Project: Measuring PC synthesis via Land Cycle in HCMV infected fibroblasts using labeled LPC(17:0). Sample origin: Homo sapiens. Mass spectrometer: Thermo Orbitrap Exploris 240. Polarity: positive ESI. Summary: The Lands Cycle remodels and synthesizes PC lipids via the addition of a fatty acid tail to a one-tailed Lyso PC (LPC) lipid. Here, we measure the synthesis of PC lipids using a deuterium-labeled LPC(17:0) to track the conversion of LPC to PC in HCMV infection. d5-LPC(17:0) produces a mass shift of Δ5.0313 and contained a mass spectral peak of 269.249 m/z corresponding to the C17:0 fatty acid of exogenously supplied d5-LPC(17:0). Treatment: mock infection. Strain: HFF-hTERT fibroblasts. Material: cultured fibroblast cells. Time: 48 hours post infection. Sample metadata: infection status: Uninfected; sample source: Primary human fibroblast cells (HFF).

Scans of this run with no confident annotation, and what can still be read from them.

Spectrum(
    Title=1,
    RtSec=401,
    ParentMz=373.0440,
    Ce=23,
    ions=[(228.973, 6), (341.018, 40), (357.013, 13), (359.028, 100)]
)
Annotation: Likely siloxane background ion.

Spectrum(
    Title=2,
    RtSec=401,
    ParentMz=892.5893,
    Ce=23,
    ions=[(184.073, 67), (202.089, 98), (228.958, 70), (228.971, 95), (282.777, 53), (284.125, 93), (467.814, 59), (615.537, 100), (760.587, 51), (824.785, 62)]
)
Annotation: Tentative composition C46H87NO13P+. This ion alone may not settle the call.

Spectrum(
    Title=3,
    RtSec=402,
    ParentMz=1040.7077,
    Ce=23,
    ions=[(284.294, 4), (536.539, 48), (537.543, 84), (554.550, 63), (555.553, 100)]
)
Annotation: Ion formula C53H102NO18+; adduct and structure open. Much of the strong signal is not assigned to this ion.

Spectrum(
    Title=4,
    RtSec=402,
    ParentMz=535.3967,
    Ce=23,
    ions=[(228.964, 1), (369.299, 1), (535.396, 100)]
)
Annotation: Tentative composition C30H56NaO6+.
Peak formulas, by exact mass: m/z 535.396 precursor; m/z 369.299 C22H41O4+

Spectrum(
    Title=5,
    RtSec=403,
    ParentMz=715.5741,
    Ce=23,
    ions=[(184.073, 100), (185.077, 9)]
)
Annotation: Probably SM 35:2;O2, C40H79N2O6P, as [M+H]+.
Peak formulas, by exact mass: m/z 184.073 C5H15NO4P+

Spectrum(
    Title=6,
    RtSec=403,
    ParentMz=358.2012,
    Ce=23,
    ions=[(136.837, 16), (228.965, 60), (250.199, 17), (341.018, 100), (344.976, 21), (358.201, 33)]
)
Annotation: Likely siloxane background ion.

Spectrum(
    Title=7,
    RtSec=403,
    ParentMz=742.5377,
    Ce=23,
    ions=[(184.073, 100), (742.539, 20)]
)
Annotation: Tentative composition C41H77NO8P+.
Peak formulas, by exact mass: m/z 742.539 precursor; m/z 184.073 C5H15NO4P+

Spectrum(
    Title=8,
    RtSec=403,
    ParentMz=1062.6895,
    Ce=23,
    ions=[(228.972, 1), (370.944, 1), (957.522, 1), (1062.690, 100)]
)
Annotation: Ion formula C53H101NNaO18+; adduct and structure open. This ion alone may not settle the call.
